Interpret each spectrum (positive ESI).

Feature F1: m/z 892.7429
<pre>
79.0552, 15% <C6H7+>
81.0708, 40% <C6H9+>
83.0865, 18% <C6H11+>
91.0551, 16% <C7H7+>
93.0708, 20% <C7H9+>
95.0864, 37% <C7H11+>
107.0863, 16% <C8H11+>
109.1020, 20% <C8H13+>
121.1018, 27% <C9H13+>
135.1174, 25% <C10H15+>
201.1645, 15% <C15H21+>
237.2220, 16%
311.2617, 25% <C19H35O3+>
337.2740, 15% <C19H38NaO3+>
547.4740, 100% <C33H64NaO4+>
571.4741, 27% <C35H64NaO4+>
573.4904, 83%
621.4899, 58% <C39H66NaO4+>
</pre>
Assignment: Tentative composition C55H99NNaO6+. Another ion of the same compound would help confirm this. Confidence 0.83. Eluted at 942 s. Collision energy 25.

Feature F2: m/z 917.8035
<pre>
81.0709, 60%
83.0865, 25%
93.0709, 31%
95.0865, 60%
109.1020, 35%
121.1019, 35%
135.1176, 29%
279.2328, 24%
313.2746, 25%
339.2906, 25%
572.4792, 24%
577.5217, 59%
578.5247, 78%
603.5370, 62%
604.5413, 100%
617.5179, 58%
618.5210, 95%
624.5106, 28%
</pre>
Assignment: Tentative composition C57H106NO7+. What was isolated is the M+1 isotope of that ion. Confidence 0.79. Eluted at 947 s. Collision energy 25.

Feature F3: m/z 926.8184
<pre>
75.1007, 2%
81.0707, 3%
83.0864, 2%
85.1021, 5% <C6H13+>
88.1132, 2%
95.0862, 4% <C7H11+>
102.1286, 100%
102.9664, 2%
109.1018, 3%
184.0739, 6%
575.5052, 5%
577.5168, 2%
597.4781, 2%
598.4785, 2%
604.5392, 2%
645.4781, 2%
671.4916, 3%
672.4946, 2%
</pre>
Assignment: Tentative composition C59H108NO6+. Class: Glycerolipids. Confidence 0.87. Eluted at 949 s. Collision energy 25.

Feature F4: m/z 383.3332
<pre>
81.0708, 3% <C6H9+>
95.0865, 1% <C7H11+>
109.1019, 1% <C8H13+>
157.1018, 1% <C12H13+>
163.1488, 1% <C12H19+>
247.2429, 1%
360.0285, 2%
365.3208, 1%
383.3322, 100% <C27H43O+ precursor>
</pre>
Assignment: Likely formula C27H42O ([M+H]+, ion C27H43O+). Confidence 0.80. Eluted at 954 s. Collision energy 25.
Ranked candidates: 3,5-cholestadien-7-one, CC(C)CCCC(C)C1CCC2C3C(=O)C=C4C=CCCC4(C)C3CCC12C as [M+H]+: 0.51; CC(C)CCCC(C)C1CCC2C3=CC=C4CC(=O)CCC4(C)C3CCC21C as [M+H]+: 0.13; 7-Oxocholesterol, CC(C)CCCC(C)C1CCC2C3C(=O)C=C4CC(O)CCC4(C)C3CCC12C as [M+H-H2O]+: 0.04; CC(C)CCCC(C)C1CCC2C3C(C=O)=C4C=CCCC4(C)C3CCC12C as [M+H]+: 0.04; none of these: 0.28

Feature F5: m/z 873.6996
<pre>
81.0708, 2% <C6H9+>
93.0708, 1% <C7H9+>
95.0864, 1% <C7H11+>
97.0744, 3%
97.0823, 1%
121.1020, 1% <C9H13+>
135.1178, 1% <C10H15+>
301.2166, 1% <C18H30NaO2+>
571.4758, 2%
573.4888, 4% <C35H66NaO4+>
575.4935, 1%
576.4999, 1%
591.4308, 1%
593.4574, 4% <C37H62NaO4+>
595.4733, 7% <C37H64NaO4+>
597.4906, 2%
619.4734, 6% <C39H64NaO4+>
873.6973, 100% <C55H94NaO6+ precursor>
</pre>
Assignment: Likely formula C55H94O6 ([M+Na]+, ion C55H94NaO6+). This scan alone may not settle the call. Confidence 0.86. Eluted at 951 s. Collision energy 25.

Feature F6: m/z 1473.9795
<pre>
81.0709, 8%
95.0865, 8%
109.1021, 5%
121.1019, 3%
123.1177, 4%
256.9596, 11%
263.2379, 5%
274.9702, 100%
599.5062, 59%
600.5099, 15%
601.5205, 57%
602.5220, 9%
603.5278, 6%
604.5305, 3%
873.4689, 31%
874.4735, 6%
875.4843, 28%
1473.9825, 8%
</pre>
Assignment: Likely the lipid CL 72:7 (C81H144O17P2, [M+Na]+). Some main peaks are unassigned, so the spectrum may be mixed. Eluted at 944 s. Collision energy 25.

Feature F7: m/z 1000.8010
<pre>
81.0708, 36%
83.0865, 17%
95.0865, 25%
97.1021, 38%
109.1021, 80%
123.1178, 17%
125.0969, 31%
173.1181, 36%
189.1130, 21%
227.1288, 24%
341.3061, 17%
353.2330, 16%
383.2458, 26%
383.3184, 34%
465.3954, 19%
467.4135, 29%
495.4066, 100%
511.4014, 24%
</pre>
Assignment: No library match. Formula: undetermined. By mass alone: 125.0969 C8H13O+, 123.1178 C9H15+, 109.1021 C8H13+, 97.1021 C7H13+, 95.0865 C7H11+, 83.0865 C6H11+, 81.0708 C6H9+. Eluted at 952 s. Collision energy 25.

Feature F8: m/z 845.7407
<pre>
81.0708, 39% <C6H9+>
93.9600, 16%
95.0865, 37% <C7H11+>
109.1019, 25% <C8H13+>
121.1020, 24% <C9H13+>
135.1172, 18% <C10H15+>
517.4247, 16% <C28H57N2O6+>
546.4618, 28%
547.4658, 52% <C34H61NO4+•>
548.4733, 52% <C34H62NO4+>
549.4811, 48% <C34H63NO4+•>
550.4831, 32%
572.4781, 40%
573.4813, 100% <C36H63NO4+•>
574.4857, 84% <C36H64NO4+>
575.4969, 41% <C36H65NO4+•>
576.5009, 29%
589.4235, 24%
</pre>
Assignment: Tentative composition C52H97N2O6+. Another ion of the same compound would help confirm this. Confidence 0.87. Eluted at 942 s. Collision energy 25.

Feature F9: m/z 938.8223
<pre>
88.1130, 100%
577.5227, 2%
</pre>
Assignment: Tentative composition C60H108NO6+. Confidence 0.58. Eluted at 947 s. Collision energy 25.

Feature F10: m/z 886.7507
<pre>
81.0709, 8% <C6H9+>
83.0866, 5% <C6H11+>
88.1131, 15%
95.0865, 10% <C7H11+>
97.1022, 5% <C7H13+>
109.1020, 7% <C8H13+>
121.1018, 4%
123.1175, 4% <C9H15+>
135.1174, 4% <C10H15+>
239.2379, 4%
265.2535, 4%
313.2754, 6% <C19H37O3+>
549.4918, 6% <C35H65O4+>
573.4889, 7%
575.5060, 62% <C37H67O4+>
577.5215, 100% <C37H69O4+>
601.5212, 6%
603.5391, 6% <C39H71O4+>
</pre>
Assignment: Tentative composition C55H100NO7+. Confidence 0.83. Eluted at 954 s. Collision energy 25.

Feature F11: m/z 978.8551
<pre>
85.1022, 4% <C6H13+>
102.1286, 100%
</pre>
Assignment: Tentative composition C63H112NO6+. Confidence 0.84. Eluted at 954 s. Collision energy 25.

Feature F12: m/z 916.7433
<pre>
81.0708, 32% <C6H9+>
83.0864, 14% <C6H11+>
93.0708, 18% <C7H9+>
95.0865, 35% <C7H11+>
107.0863, 12% <C8H11+>
109.1020, 21% <C8H13+>
121.1020, 19% <C9H13+>
131.0862, 13% <C10H11+>
135.1176, 16% <C10H15+>
279.2329, 14%
313.2747, 20%
339.2909, 18% <C21H39O3+>
571.4749, 22% <C37H63O4+>
577.5211, 100%
603.5370, 65%
617.5178, 60% <C39H69O5+>
643.5416, 18%
649.5216, 20%
</pre>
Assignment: Tentative composition C59H98NO6+. Confidence 0.55. The spectrum may be mixed. Eluted at 949 s. Collision energy 25.

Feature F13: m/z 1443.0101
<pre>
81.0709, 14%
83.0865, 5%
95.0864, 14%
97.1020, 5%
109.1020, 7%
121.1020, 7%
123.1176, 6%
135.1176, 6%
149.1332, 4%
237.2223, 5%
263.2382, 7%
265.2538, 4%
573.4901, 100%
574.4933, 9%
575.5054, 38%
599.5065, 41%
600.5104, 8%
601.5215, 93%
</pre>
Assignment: Ion formula C79H146NO17P2+; adduct and structure open. Some main peaks are unassigned, so the spectrum may be mixed. Eluted at 941 s. Collision energy 25.

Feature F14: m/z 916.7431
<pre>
81.0708, 37% <C6H9+>
83.0864, 17% <C6H11+>
93.0708, 17% <C7H9+>
95.0864, 38% <C7H11+>
97.1021, 16% <C7H13+>
109.1020, 24% <C8H13+>
121.1020, 23% <C9H13+>
123.1174, 15% <C9H15+>
135.1175, 18% <C10H15+>
279.2328, 16%
339.2909, 18% <C21H39O3+>
573.4911, 22% <C37H65O4+>
599.5060, 32% <C39H67O4+>
601.5218, 87% <C39H69O4+>
603.5376, 49% <C39H71O4+>
617.5170, 100% <C39H69O5+>
619.5353, 27% <C39H71O5+>
623.5049, 14%
</pre>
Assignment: Tentative composition C59H98NO6+. The spectrum may be mixed. Eluted at 942 s. Collision energy 25.

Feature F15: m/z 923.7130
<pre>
81.0709, 18% <C6H9+>
83.0865, 7% <C6H11+>
93.0710, 5% <C7H9+>
95.0865, 15% <C7H11+>
97.1021, 6% <C7H13+>
107.0864, 4% <C8H11+>
109.1021, 22% <C8H13+>
121.1020, 6% <C9H13+>
123.1177, 6% <C9H15+>
173.1183, 6% <C9H17O3+>
467.3757, 12%
468.3791, 6%
491.3742, 7% <C28H52NaO5+>
573.4919, 5%
575.5049, 11% <C35H68NaO4+>
576.5095, 9%
595.4731, 7% <C37H64NaO4+>
923.7141, 100% <C59H96NaO6+ precursor>
</pre>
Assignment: Likely formula C59H96O6 ([M+Na]+, ion C59H96NaO6+). Class: Glycerolipids. This scan alone may not settle the call. Confidence 0.87. The spectrum may be mixed. Eluted at 952 s. Collision energy 25.

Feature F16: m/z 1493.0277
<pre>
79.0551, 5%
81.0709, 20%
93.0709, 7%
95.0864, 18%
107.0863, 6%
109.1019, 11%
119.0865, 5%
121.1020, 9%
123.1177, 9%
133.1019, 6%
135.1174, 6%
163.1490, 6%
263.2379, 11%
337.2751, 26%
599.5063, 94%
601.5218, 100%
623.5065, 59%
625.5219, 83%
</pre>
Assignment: Tentative composition C83H148NO17P2+. Some main peaks are unassigned, so the spectrum may be mixed. Eluted at 943 s. Collision energy 25.

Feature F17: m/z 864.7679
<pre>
81.0708, 14% <C6H9+>
83.0865, 7% <C6H11+>
95.0865, 17% <C7H11+>
99.0813, 11% <C6H11O+>
109.1019, 9% <C8H13+>
147.1175, 10% <C11H15+>
163.1490, 7% <C12H19+>
165.1281, 7% <C11H17O+>
239.2380, 9% <C16H31O+>
243.2120, 9% <C18H27+>
261.2223, 16%
279.2329, 22%
313.2748, 9%
491.4108, 7%
551.5058, 73% <C35H67O4+>
573.4902, 15%
577.5223, 7% <C37H69O4+>
591.5011, 100% <C37H67O5+>
</pre>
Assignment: Tentative composition C53H102NO7+. Eluted at 942 s. Collision energy 25.

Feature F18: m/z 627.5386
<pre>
79.0552, 6% <C6H7+>
81.0709, 24% <C6H9+>
83.0866, 7% <C6H11+>
93.0709, 9% <C7H9+>
95.0865, 22% <C7H11+>
97.1021, 5% <C7H13+>
107.0864, 6% <C8H11+>
109.1021, 13% <C8H13+>
121.1021, 9% <C9H13+>
123.1178, 8% <C9H15+>
133.1018, 4% <C10H13+>
135.1176, 7% <C10H15+>
137.1334, 4% <C10H17+>
147.1175, 3% <C11H15+>
149.1336, 4% <C11H17+>
263.2378, 5%
291.2691, 5%
627.5373, 100% <C41H71O4+ precursor>
</pre>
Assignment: Likely formula C41H72O5 ([M+H-H2O]+, ion C41H71O4+). Confidence 0.84. Eluted at 954 s. Collision energy 25.

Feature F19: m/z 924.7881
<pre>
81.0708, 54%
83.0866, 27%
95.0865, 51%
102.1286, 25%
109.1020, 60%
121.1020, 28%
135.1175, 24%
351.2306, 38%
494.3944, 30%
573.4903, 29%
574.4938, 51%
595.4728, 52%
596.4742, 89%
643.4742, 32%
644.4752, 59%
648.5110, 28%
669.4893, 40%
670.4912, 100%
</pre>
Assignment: Tentative composition C59H104NO6+. What was isolated is the M+2 isotope of that ion. Confidence 0.56. The spectrum may be mixed. Eluted at 948 s. Collision energy 25.

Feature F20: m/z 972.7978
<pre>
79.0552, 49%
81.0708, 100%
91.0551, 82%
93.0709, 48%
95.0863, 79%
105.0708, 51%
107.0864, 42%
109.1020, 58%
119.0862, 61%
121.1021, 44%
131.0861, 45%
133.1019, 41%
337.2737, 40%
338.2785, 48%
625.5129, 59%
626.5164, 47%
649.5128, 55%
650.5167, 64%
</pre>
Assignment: Ion formula C63H104NO6+; adduct and structure open. What was isolated is the M+2 isotope of that ion. Confidence 0.97. Eluted at 941 s. Collision energy 25.

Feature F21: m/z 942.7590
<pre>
79.0552, 40% <C6H7+>
81.0709, 59% <C6H9+>
91.0551, 58% <C7H7+>
93.0708, 45% <C7H9+>
95.0864, 59% <C7H11+>
105.0708, 41% <C8H9+>
117.0707, 40% <C9H9+>
119.0863, 50% <C9H11+>
121.1020, 35% <C9H13+>
131.0863, 51% <C10H11+>
133.1019, 38% <C10H13+>
145.1019, 36% <C11H13+>
201.1646, 37% <C15H21+>
311.2629, 34% <C22H33N+•>
313.2747, 61%
597.4902, 100%
621.4906, 59% <C41H65O4+>
623.5061, 80% <C41H67O4+>
</pre>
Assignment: Ion formula C61H100NO6+; adduct and structure open. Confidence 1.00. Eluted at 943 s. Collision energy 25.

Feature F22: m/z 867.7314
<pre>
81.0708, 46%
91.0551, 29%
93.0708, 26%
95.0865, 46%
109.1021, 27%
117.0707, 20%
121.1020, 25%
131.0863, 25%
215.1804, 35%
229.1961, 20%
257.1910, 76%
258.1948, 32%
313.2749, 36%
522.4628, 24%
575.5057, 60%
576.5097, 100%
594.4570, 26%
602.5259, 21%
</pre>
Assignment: Ion formula C55H96NO6+; adduct and structure open. What was isolated is the M+1 isotope of that ion. Confidence 0.97. Eluted at 953 s. Collision energy 25.

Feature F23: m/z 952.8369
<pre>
85.1021, 5% <C6H13+>
102.1286, 100%
</pre>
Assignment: Tentative composition C61H110NO6+. Confidence 0.69. Eluted at 945 s. Collision energy 25.

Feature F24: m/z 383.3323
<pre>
81.0708, 3% <C6H9+>
95.0864, 1% <C7H11+>
107.0501, 1% <C7H7O+>
109.1019, 1% <C8H13+>
157.1022, 1% <C12H13+>
247.2422, 1%
365.3222, 1% <C27H41+ (H2O lost)>
383.3322, 100% <C27H43O+ precursor>
</pre>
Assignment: [M+H]+ of C27H42O; best candidate, uncertain: 3,5-cholestadien-7-one, CC(C)CCCC(C)C1CCC2C3C(=O)C=C4C=CCCC4(C)C3CCC12C. Class: Steroids and steroid derivatives. Confidence 0.51. Eluted at 945 s. Collision energy 25.
Ranked candidates: 3,5-cholestadien-7-one, CC(C)CCCC(C)C1CCC2C3C(=O)C=C4C=CCCC4(C)C3CCC12C as [M+H]+: 0.51; CC(C)CCCC(C)C1CCC2C3=CC=C4CC(=O)CCC4(C)C3CCC21C as [M+H]+: 0.13; 7-Oxocholesterol, CC(C)CCCC(C)C1CCC2C3C(=O)C=C4CC(O)CCC4(C)C3CCC12C as [M+H-H2O]+: 0.04; CC(C)CCCC(C)C1CCC2C3C(C=O)=C4C=CCCC4(C)C3CCC12C as [M+H]+: 0.04; none of these: 0.28

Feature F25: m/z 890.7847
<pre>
81.0708, 35% <C6H9+>
83.0864, 17% <C6H11+>
95.0865, 34% <C7H11+>
97.1022, 16% <C7H13+>
109.1021, 26% <C8H13+>
121.1019, 17% <C9H13+>
123.1174, 15% <C9H15+>
135.1176, 19% <C10H15+>
261.2217, 16%
279.2331, 25% <C18H31O2+>
313.2755, 14% <C19H37O3+>
573.4899, 15%
577.5209, 100%
578.5222, 13%
591.5008, 76%
603.5366, 33%
617.5182, 91% <C39H69O5+>
623.5074, 16%
</pre>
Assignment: Tentative composition C55H104NO7+. Confidence 0.87. Eluted at 950 s. Collision energy 25.

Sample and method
Mass spectrometer: Thermo Q Exactive Plus Orbitrap
Run details: method: positive mode, reversed phase C18; run type: pooled QC; material: Liver; chromatography: Reversed phase; ACQUITY UPLC CSH C18 (100 x 2.1mm,1.7um)
Dataset: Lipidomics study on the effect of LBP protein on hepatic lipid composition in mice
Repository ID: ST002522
